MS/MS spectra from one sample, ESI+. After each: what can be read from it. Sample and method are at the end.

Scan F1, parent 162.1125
162.1121 <100%> [C7H16NO3+ precursor] 102.0912 <54%> [C5H12NO+ loss of C2H4O2] 103.0380 <46%> [C4H7O3+ loss of C3H9N] 120.9623 <11%> 104.0947 <10%> 136.9307 <9%> 103.0892 <8%> 110.0960 <7%> 154.9324 <5%>
Assignment: Tentative composition C7H16NO3+. (p = 0.68). It comes off at 0.3 min.

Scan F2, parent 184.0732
124.9995 <100%> [C2H6O4P+ loss of C3H9N] 98.9840 <64%> [H4O4P+ loss of C5H11N] 184.0741 <21%> [C5H15NO4P+ precursor] 166.0616 <11%> [C5H13NO3P+ loss of H2O] 95.0488 <9%> 107.0475 <8%> 137.0844 <8%> 119.0488 <7%> 104.1083 <7%> 118.0642 <7%> 123.0460 <6%> 91.0554 <5%> 97.9691 <5%> 102.0492 <5%> 136.0734 <5%> 126.0009 <5%> 135.9148 <5%> 98.9620 <4%> 156.9729 <4%> 158.0919 <4%> 143.0065 <4%> 116.9961 <4%> 103.9465 <4%> 110.0709 <4%> 119.0719 <4%> 105.0455 <4%> 105.1043 <4%> 127.9714 <4%>
Assignment: [M]+ of C5H15NO4P, probably Phosphocholine, C[N+](C)(C)CCOP(=O)([O-])O. (p = 0.87). It comes off at 0.3 min.
Structure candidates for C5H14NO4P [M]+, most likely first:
- Phosphocholine, C[N+](C)(C)CCOP(=O)([O-])O (0.87)
- other (0.13)

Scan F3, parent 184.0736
98.9836 <100%> [H4O4P+ loss of C5H11N] 124.9999 <96%> [C2H6O4P+ loss of C3H9N] 184.0732 <43%> [C5H15NO4P+ precursor] 104.1082 <20%> 136.0684 <18%> 166.0628 <18%> [C5H13NO3P+ loss of H2O] 97.9716 <9%> 119.0501 <8%> 78.0180 <7%> 95.0452 <7%> 126.0246 <7%> 151.0747 <7%> 127.0006 <7%> 149.1119 <7%> 101.1071 <7%> 124.9417 <7%> 99.0167 <6%> 120.9579 <6%> 126.0897 <6%> 107.0640 <6%> 141.9575 <6%> 91.0500 <6%> 143.0028 <5%> 109.0626 <5%> 126.0000 <5%> 126.9679 <5%> 128.9707 <5%> 137.0797 <5%>
Assignment: Composition C5H15NO4P+; not identified further. This scan alone may not settle the call. (p = 0.96). It comes off at 0.3 min.

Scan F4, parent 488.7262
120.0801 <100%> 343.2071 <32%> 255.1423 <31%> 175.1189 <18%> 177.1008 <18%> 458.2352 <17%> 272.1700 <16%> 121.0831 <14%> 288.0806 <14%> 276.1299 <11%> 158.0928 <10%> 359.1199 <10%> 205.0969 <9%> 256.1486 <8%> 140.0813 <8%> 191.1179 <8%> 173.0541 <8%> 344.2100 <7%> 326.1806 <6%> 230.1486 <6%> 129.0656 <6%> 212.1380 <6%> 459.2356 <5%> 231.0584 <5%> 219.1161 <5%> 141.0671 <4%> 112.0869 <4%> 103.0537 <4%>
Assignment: Small ions: 173.0541 C6H9N2O4+, 120.0801 C8H10N+. Often a marker: 120.0801 (phenylalanine immonium); isomers are possible. No formula scored well. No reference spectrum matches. It comes off at 2.5 min.

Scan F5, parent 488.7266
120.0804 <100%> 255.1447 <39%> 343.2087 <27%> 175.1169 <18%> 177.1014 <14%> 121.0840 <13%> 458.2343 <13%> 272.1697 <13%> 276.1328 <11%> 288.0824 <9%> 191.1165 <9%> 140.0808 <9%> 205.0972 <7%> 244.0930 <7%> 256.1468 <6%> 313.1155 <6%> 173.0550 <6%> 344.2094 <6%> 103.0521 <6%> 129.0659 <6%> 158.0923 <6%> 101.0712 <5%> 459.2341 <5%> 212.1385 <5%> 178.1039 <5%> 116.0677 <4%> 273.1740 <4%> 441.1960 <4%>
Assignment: Small ions: 120.0804 C8H10N+, 101.0712 C4H9N2O+. Often a marker: 120.0804 (phenylalanine immonium); isomers are possible. No formula scored well. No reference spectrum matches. It comes off at 2.6 min.

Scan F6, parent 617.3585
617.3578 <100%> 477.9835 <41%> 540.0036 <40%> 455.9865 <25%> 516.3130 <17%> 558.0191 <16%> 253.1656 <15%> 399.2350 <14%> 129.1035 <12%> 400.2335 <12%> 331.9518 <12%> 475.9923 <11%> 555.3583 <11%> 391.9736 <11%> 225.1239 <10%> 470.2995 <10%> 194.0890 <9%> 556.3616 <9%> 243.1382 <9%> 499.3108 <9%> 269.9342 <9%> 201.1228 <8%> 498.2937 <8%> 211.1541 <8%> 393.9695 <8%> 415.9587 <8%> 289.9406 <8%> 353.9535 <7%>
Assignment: Ion C26H49N8O9+, likely [M+H]+ of C26H48N8O9; structure open. It comes off at 3.2 min.

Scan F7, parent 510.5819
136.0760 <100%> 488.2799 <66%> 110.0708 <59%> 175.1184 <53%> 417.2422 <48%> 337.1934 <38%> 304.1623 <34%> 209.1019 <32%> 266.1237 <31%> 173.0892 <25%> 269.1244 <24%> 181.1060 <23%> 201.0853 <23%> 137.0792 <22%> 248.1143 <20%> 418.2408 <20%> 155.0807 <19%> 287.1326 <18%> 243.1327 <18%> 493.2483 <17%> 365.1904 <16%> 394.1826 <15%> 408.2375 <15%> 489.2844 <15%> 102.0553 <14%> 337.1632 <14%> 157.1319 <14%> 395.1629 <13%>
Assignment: Small ions: 102.0553 C4H8NO2+. No formula scored well. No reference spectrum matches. It comes off at 3.2 min.

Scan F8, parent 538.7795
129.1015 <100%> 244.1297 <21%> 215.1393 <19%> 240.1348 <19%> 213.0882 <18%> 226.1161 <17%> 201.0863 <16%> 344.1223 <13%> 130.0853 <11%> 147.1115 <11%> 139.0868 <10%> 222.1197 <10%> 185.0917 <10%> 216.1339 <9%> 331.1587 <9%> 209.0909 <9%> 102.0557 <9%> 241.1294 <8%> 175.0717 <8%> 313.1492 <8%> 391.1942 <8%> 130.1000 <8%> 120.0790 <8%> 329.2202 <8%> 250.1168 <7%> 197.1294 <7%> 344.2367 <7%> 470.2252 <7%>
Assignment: Small ions: 147.1115 C6H15N2O2+, 102.0557 C4H8NO2+. No formula scored well. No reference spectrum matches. It comes off at 3.8 min.

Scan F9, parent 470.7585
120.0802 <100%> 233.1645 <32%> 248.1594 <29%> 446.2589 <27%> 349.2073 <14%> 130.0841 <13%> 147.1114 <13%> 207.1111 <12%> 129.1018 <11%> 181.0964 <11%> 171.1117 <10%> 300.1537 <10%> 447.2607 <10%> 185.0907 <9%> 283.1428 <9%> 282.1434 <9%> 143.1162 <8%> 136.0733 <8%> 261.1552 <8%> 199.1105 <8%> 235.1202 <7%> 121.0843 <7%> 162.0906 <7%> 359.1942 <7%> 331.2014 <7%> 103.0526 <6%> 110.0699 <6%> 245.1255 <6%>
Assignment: Small ions: 147.1114 C6H15N2O2+, 120.0802 C8H10N+. Often a marker: 120.0802 (phenylalanine immonium); isomers are possible. No formula scored well. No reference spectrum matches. It comes off at 4.2 min.

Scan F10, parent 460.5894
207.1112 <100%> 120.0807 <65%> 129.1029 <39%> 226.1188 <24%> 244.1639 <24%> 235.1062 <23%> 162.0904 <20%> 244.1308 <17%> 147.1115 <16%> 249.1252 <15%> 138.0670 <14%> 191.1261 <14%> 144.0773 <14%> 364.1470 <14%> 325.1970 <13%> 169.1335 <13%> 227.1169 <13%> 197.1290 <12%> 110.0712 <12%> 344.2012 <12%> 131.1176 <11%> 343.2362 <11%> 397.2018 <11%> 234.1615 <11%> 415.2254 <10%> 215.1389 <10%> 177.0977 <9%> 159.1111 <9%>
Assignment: Small ions: 147.1115 C6H15N2O2+, 120.0807 C8H10N+. Often a marker: 120.0807 (phenylalanine immonium); isomers are possible. No formula scored well. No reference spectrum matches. It comes off at 4.6 min.

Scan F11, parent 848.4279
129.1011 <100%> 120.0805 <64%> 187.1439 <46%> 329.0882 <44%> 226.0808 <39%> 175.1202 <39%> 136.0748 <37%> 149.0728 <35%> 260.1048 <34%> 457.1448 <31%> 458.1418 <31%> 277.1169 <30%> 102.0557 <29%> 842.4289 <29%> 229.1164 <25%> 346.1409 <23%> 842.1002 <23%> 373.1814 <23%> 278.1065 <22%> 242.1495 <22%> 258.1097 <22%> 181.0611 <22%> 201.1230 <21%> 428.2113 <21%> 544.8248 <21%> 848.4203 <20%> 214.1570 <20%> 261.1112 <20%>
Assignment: Small ions: 120.0805 C8H10N+, 102.0557 C4H8NO2+. Often a marker: 120.0805 (phenylalanine immonium); isomers are possible. No formula scored well. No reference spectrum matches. It comes off at 5.4 min.

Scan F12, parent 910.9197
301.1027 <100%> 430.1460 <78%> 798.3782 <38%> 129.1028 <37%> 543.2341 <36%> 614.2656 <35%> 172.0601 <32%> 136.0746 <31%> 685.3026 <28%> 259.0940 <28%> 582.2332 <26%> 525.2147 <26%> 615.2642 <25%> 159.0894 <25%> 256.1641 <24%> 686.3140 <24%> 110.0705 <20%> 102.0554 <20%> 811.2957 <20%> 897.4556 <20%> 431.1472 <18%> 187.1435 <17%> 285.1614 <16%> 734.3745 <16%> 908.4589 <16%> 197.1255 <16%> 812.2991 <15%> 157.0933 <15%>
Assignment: Small ions: 102.0554 C4H8NO2+. No formula scored well. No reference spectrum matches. It comes off at 5.6 min.

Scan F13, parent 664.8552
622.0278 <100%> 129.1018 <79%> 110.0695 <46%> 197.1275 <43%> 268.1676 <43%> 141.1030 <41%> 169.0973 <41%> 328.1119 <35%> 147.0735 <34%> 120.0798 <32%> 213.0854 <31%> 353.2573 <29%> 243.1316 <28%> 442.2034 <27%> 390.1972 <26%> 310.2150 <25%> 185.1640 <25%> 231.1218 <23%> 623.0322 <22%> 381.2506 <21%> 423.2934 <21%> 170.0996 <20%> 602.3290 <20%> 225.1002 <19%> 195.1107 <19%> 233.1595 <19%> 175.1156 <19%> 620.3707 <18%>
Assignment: Small ions: 141.1030 C7H13N2O+. No formula scored well. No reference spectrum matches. It comes off at 5.7 min.

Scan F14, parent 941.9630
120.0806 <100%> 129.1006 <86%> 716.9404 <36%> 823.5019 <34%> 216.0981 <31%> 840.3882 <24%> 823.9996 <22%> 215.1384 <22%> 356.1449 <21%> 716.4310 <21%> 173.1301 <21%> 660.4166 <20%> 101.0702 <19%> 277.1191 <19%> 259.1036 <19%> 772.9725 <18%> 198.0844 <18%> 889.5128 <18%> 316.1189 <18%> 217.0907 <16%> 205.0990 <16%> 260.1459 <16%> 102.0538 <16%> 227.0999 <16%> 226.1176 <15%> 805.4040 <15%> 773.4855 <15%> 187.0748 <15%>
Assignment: Small ions: 120.0806 C8H10N+, 102.0538 C4H8NO2+, 101.0702 C4H9N2O+. Often a marker: 120.0806 (phenylalanine immonium); isomers are possible. No formula scored well. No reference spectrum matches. It comes off at 6.8 min.

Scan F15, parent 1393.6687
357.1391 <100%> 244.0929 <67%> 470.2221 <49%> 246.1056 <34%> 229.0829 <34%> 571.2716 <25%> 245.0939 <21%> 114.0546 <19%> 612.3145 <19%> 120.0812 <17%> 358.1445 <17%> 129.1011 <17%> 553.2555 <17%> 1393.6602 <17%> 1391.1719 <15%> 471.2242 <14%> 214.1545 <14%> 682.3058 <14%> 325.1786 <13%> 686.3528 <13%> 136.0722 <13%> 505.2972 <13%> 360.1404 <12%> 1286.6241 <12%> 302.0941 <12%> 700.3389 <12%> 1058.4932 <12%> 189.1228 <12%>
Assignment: Small ions: 120.0812 C8H10N+, 114.0546 C5H8NO2+. Often a marker: 120.0812 (phenylalanine immonium); isomers are possible. No formula scored well. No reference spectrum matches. It comes off at 6.9 min.

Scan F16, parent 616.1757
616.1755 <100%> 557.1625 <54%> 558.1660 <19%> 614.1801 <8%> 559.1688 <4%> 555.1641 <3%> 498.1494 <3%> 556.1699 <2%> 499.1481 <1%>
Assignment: Tentative formulas, best first: C28H30N3O13+ (89% of fragment height). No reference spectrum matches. It comes off at 7.2 min.

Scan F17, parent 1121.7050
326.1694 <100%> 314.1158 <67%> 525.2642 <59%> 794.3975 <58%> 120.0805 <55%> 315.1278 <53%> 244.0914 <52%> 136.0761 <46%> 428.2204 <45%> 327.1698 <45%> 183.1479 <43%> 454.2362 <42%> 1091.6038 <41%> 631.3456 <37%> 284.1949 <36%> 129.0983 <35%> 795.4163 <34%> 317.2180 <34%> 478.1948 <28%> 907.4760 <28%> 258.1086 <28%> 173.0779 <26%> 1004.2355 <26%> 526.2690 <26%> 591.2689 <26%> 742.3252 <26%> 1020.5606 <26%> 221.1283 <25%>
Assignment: Small ions: 136.0761 C8H10NO+, 120.0805 C8H10N+. Often a marker: 136.0761 (tyrosine immonium), 120.0805 (phenylalanine immonium); isomers are possible. No formula scored well. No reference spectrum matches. It comes off at 7.9 min.

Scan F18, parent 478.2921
337.2711 <100%> [C21H37O3+] 107.0866 <17%> [C8H11+] 121.1023 <14%> 175.1472 <14%> [C13H19+] 229.0074 <13%> 339.2845 <12%> 184.0730 <11%> [C5H15NO4P+] 340.8503 <10%> 338.2769 <10%> 134.1109 <9%> 280.9375 <9%> 365.8636 <9%> 350.9178 <9%> 135.1141 <8%> 95.0837 <8%> 308.0170 <8%> 281.9893 <8%> 250.8589 <8%> 296.8279 <8%> 430.9790 <8%> 293.1840 <7%> 166.1674 <7%> 277.1012 <7%> 350.8895 <7%> 78.0689 <7%> 179.1735 <7%> 278.8499 <7%> 357.0051 <7%>
Assignment: Tentative composition C23H45NO7P+. Class: Glycerophospholipids. (p = 0.79). It comes off at 8.3 min.

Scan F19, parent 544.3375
184.0719 <100%> [C5H15NO4P+] 483.2411 <17%> 124.9998 <14%> [C2H6O4P+] 484.2494 <13%> 175.1418 <12%> 145.1027 <10%> 341.8726 <9%> 119.0892 <9%> 340.9018 <9%> 304.3673 <9%> 357.9732 <9%> 472.8619 <9%> 95.0838 <9%> 459.4556 <9%> 507.4991 <9%> 335.2007 <8%> 370.3464 <8%> [C26H44N+] 146.9784 <8%> 427.9023 <8%> 350.8846 <8%> 445.0656 <8%> 207.0189 <8%> [C10H8O3P+] 201.1591 <8%> 104.1078 <8%> [C5H14NO+] 193.9285 <8%> 438.4356 <8%> 463.9973 <8%> 203.1796 <7%> [C15H23+]
Assignment: Tentative composition C28H51NO7P+. Class: Glycerophospholipids. (p = 0.69). It comes off at 8.4 min.

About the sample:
Organism or sample type: Homo sapiens
MS platform: maXis
Run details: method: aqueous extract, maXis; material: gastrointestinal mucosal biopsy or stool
Dataset: Human dataset
Keywords: Human, Gastrointestinal tract
MassIVE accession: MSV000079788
